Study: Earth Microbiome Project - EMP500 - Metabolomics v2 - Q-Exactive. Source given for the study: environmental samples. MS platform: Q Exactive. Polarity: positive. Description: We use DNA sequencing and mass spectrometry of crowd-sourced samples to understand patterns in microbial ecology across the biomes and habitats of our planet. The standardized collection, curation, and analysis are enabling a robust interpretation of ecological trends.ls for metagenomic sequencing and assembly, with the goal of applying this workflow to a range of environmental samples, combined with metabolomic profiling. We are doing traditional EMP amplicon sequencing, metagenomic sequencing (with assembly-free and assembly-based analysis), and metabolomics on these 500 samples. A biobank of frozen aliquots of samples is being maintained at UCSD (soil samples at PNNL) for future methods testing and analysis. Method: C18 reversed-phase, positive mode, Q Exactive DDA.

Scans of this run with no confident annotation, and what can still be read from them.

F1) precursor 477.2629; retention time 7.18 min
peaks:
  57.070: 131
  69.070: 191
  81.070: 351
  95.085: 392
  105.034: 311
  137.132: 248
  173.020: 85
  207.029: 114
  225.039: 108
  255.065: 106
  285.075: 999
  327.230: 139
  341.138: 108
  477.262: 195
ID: Fragments: 285.075 C16H13O5+, 105.034 C7H5O+, 95.085 C7H11+, 81.070 C6H9+. Tentatively CC(C)=CCC1=C2OC(O)CC23CC(CC=C(C)C)C(C)(C)C(C(=O)c2ccccc2)(C1=O)C3=O (C30H36O5, [M+H]+).
Possible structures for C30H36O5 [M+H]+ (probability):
  CC(C)=CCC1=C2OC(O)CC23CC(CC=C(C)C)C(C)(C)C(C(=O)c2ccccc2)(C1=O)C3=O 60%
  not listed 40%

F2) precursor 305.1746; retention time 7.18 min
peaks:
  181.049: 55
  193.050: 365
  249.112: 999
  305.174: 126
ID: Neutral losses: C4H8 to 249.112. Ion C18H25O4+, likely [M+H]+ of C18H24O4; structure open.
Possible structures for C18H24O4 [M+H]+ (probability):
  CC(=O)c1c(O)c(CC=C(C)C)c(O)c(CC=C(C)C)c1O 18%
  not listed 82%

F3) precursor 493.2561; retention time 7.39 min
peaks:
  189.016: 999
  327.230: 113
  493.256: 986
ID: Tentative composition C28H38NaO6+.
